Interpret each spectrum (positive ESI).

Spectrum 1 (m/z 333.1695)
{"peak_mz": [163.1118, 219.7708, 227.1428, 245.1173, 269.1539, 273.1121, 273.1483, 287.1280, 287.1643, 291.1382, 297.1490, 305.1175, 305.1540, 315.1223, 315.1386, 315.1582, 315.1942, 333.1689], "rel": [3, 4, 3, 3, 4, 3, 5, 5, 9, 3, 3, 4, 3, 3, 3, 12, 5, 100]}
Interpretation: Precursor loses CH2O2 to 287.1643, C2H6O to 287.1280, C2H4O2 to 273.1483, CH2O2 + H2O to 269.1539. RT 9.4 min.

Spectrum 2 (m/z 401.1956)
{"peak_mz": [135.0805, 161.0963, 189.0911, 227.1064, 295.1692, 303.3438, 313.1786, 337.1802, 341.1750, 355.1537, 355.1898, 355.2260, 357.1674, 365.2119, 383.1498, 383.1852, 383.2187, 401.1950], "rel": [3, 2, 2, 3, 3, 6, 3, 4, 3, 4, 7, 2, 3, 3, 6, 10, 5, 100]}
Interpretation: Precursor loses C2H4O2 to 341.1750, CH2O2 + H2O to 337.1802. RT 9.4 min.

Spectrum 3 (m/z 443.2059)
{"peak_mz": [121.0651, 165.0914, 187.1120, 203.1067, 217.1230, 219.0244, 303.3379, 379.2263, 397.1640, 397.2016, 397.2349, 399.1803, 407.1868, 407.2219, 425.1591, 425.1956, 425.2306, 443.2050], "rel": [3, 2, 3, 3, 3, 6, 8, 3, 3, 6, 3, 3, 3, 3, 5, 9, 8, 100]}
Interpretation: Precursor loses 2 H2O to 407.1868, CH2O2 to 397.2016. Low-mass fragments fit 121.0651 C8H9O+. RT 9.5 min.

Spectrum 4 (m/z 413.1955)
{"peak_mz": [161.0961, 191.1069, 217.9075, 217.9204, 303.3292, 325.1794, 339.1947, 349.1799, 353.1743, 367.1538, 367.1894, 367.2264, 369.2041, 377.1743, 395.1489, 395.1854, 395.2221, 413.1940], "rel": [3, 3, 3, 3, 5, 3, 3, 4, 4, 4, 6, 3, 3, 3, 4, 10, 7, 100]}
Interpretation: Precursor loses CH2O2 + H2O to 349.1799. RT 9.4 min.

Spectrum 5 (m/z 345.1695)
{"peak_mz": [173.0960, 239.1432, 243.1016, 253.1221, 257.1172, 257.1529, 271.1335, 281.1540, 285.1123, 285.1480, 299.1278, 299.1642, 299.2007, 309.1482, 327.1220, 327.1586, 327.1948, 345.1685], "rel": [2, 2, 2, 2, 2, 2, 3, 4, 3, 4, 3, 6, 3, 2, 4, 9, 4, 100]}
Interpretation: Precursor loses CH2O2 to 299.1642, C2H6O to 299.1278, CH2O2 + H2O to 281.1540. RT 9.4 min.

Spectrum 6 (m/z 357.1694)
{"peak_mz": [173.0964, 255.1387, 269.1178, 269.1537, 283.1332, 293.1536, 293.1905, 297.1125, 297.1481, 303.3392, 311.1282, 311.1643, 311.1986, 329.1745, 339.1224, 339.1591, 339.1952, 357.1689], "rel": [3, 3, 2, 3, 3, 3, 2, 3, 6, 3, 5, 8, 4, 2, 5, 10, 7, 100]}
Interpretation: Precursor loses CH2O2 to 311.1643, C2H6O to 311.1282, CH2O2 + H2O to 293.1536. RT 9.4 min.

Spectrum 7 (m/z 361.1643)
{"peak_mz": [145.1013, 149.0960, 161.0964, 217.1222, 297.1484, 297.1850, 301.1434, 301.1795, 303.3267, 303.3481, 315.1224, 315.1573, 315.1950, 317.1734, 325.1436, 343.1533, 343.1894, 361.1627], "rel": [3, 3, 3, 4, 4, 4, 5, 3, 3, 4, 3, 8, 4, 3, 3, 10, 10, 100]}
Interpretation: Precursor loses 2 H2O to 325.1436, C2H4O2 to 301.1434, CH2O2 + H2O to 297.1484. Low-mass fragments fit 145.1013 C11H13+. RT 9.4 min.

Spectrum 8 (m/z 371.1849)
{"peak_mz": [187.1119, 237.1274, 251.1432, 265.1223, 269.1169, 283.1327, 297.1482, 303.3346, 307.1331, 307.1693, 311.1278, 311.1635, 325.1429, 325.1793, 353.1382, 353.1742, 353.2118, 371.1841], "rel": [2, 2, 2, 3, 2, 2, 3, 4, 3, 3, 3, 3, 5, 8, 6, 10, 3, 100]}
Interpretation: Precursor loses CH2O2 + H2O to 307.1693. RT 9.4 min.

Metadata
Instrument: Orbitrap QExactive HF
Preparation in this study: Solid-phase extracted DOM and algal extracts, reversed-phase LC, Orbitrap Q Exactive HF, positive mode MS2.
This injection: run type: standard; material: Suwannee River NOM reference standard
Title: DOM Interlab-LCMS 2021 - lab15
